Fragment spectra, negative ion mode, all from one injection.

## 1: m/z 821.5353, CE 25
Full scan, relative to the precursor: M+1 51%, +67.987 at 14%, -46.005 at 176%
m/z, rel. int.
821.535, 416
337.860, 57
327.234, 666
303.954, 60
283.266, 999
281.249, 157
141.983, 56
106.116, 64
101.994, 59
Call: Ion formula C46H78O10P-; adduct and structure open. Retention 448 s.

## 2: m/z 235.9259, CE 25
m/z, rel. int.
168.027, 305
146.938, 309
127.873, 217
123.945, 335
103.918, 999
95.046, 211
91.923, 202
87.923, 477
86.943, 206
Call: Reads as inorganic or metal-containing ion. Retention 448 s.

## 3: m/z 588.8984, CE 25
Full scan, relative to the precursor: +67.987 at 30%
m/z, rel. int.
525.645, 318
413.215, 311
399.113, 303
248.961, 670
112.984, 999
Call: Reads as inorganic or metal-containing ion. Retention 448 s.

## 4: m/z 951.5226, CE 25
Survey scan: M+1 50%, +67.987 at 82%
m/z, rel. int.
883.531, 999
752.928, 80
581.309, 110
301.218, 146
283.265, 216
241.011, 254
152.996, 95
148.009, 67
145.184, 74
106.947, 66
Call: A weak lead: PI 38:5, C47H81O13P, [M-H+HCOONa]-. This ion alone may not settle the call. Retention 450 s.
Peak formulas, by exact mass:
  283.265 C18H35O2-
  301.218 C20H29O2-

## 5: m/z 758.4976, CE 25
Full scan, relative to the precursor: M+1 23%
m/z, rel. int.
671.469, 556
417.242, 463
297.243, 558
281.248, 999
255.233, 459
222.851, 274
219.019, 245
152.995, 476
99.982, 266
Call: C40H73NO10P-; most likely C40H74NO10P as [M-H]-. No structure assigned. Class: Glycerophospholipids. This scan alone may not settle the call. Retention 451 s.
Peak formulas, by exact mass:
  255.233 C16H31O2-
  281.248 C18H33O2-
  297.243 C18H33O3-
  417.242 C21H38O6P-

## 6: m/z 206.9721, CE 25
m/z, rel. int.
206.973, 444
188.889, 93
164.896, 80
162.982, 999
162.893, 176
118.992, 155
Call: Reads as inorganic or metal-containing ion. Retention 452 s.

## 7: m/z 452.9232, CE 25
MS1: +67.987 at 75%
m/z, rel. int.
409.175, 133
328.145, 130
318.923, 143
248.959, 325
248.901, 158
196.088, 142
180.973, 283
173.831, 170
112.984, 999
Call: Reads as inorganic or metal-containing ion. Retention 453 s.

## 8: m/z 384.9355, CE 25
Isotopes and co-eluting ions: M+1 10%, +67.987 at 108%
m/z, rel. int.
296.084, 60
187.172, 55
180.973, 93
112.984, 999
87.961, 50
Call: Reads as inorganic or metal-containing ion. Retention 453 s.

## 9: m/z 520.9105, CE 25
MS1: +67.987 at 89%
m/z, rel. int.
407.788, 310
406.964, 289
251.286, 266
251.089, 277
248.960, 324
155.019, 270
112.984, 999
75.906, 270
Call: Reads as inorganic or metal-containing ion. Retention 454 s.

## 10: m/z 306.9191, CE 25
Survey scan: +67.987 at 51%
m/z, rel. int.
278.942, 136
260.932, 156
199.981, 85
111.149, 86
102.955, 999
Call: Reads as inorganic or metal-containing ion. Retention 454 s.

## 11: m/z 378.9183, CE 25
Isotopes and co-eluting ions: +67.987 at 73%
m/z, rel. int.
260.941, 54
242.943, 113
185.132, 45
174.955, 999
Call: Reads as inorganic or metal-containing ion. Retention 454 s.

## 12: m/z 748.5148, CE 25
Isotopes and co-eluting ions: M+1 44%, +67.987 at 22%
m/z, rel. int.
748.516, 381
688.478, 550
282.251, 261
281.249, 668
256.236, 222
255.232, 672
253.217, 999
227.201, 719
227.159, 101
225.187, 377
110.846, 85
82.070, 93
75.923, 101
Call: Tentative composition C39H75NO10P-. Class: Glycerophospholipids. Retention 454 s.
Peak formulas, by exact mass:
  225.187 C14H25O2-
  227.201 C14H27O2-
  253.217 C16H29O2-
  255.232 C16H31O2-
  281.249 C18H33O2-
  748.516 C39H75NO10P- precursor

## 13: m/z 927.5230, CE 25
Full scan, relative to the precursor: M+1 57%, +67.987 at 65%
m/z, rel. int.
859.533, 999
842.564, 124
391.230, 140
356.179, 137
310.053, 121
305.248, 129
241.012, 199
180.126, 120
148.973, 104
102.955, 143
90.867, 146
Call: Tentative composition C46H81NaO15P-. This ion alone may not settle the call. Retention 455 s.
Peak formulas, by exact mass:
  148.973 C3HO7-
  305.248 C20H33O2-
  391.230 C17H36NaO8-

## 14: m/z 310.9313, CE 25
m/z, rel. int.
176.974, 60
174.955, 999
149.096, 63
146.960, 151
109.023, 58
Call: Reads as inorganic or metal-containing ion. The spectrum may be mixed. Retention 455 s.

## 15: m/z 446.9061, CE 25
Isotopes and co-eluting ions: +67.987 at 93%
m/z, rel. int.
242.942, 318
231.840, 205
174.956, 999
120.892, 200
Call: Reads as inorganic or metal-containing ion. Retention 455 s.

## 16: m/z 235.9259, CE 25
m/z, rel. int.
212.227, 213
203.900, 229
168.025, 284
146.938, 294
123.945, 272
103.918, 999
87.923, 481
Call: Reads as inorganic or metal-containing ion. Retention 456 s.

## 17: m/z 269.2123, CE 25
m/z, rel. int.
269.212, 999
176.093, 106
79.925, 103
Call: Ion formula C16H29O3-; adduct and structure open. This scan alone may not settle the call. Retention 457 s.

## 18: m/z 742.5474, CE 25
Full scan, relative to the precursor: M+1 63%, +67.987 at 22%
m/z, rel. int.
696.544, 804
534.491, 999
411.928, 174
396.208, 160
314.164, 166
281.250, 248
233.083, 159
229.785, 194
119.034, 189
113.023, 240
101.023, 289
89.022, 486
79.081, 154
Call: Ion formula C41H76NO10-; adduct and structure open. Retention 458 s.

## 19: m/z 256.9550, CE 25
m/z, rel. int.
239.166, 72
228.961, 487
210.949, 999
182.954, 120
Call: Reads as inorganic or metal-containing ion. The spectrum may be mixed. Retention 458 s.

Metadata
Mass spectrometer: Thermo Q Exactive Orbitrap
Run details: run type: pooled QC; method: negative ion mode; material: Renal cancer cells (RCC4); chromatography: Reversed phase; ACQUITY UPLC CSH C18 (150 x 2.1mm,1.7um); sample source: Renal cancer cells (RCC4) Factor Value[Ion
Title: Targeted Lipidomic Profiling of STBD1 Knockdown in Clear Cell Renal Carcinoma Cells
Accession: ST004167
